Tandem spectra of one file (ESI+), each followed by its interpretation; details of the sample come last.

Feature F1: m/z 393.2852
• (209.1269,9.9%) (C11H17N2O2+ (C10H20N2O lost))
• (218.1304,3.8%)
• (219.1149,2.2%)
• (275.1790,4.3%)
• (292.2027,14.6%) (C16H26N3O2+ (C5H11NO lost))
• (293.1858,7.3%) (C16H25N2O3+ (C5H12N2 lost))
• (294.1848,2.3%)
• (302.1867,21.6%)
• (303.1835,3.3%)
• (358.2480,2.2%)
• (376.2584,100.0%) (C21H34N3O3+ (NH3 lost))
• (377.2614,20.8%)
• (378.2629,3.0%)
ID: Tentatively CC(C)(C)C(=O)Nc1cc(NC(=O)C(C)(C)C)cc(NC(=O)C(C)(C)C)c1 (C21H33N3O3, [M+NH4]+). RT = 5.5 min.
Structure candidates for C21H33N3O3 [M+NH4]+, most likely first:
CC(C)(C)C(=O)Nc1cc(NC(=O)C(C)(C)C)cc(NC(=O)C(C)(C)C)c1 (0.67)
N-[3,5-bis(2-methylbutanoylamino)phenyl]-2-methylbutanamide, CCC(C)C(=O)Nc1cc(NC(=O)C(C)CC)cc(NC(=O)C(C)CC)c1 (0.05)
something else (0.28)

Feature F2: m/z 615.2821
• (103.0791,4.6%)
• (120.0793,4.0%) (C8H10N+)
• (180.1020,5.5%) (C10H14NO2+)
• (191.0741,4.1%)
• (207.1138,4.3%)
• (243.1160,7.7%)
• (272.1469,4.0%)
• (285.1203,16.3%)
• (299.0688,3.8%)
• (303.1353,8.4%)
• (313.1529,100.0%)
• (314.1555,29.5%)
• (315.1667,10.9%)
• (323.0037,4.6%)
• (374.2218,3.9%)
• (498.1499,5.4%) (C29H24NO7+ (C5H15N3 lost))
• (555.1946,4.3%)
• (557.1669,12.0%)
• (558.1496,6.0%)
• (598.2700,4.3%)
ID: Best ion formula, uncertain: C34H39N4O7+. This scan alone may not settle the call. RT = 5.7 min

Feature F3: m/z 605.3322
• (120.0806,4.2%) (C8H10N+)
• (126.0877,3.8%)
• (129.1024,5.0%) (C6H13N2O+)
• (161.1312,3.8%)
• (194.1171,100.0%) (C11H16NO2+)
• (195.1207,22.3%)
• (213.0797,4.5%)
• (271.1426,3.2%)
• (299.1427,35.8%) (C22H19O+)
• (300.1446,9.4%)
• (317.1050,3.6%)
• (319.1997,3.4%)
• (339.1813,3.2%)
• (361.1570,3.3%)
• (373.1555,6.0%) (C23H21N2O3+)
• (374.1524,3.1%)
• (413.1459,5.2%) (C20H21N4O6+ (C14H24 lost))
ID: Ion C34H45N4O6+, likely [M+H]+ of C34H44N4O6; structure open. This scan alone may not settle the call. RT = 5.8 min

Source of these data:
Species: Homo sapiens
Acquired on: maXis
Study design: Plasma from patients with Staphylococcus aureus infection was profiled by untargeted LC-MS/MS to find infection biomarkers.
Material: plasma
Study: S aureus infection biomarkers
MassIVE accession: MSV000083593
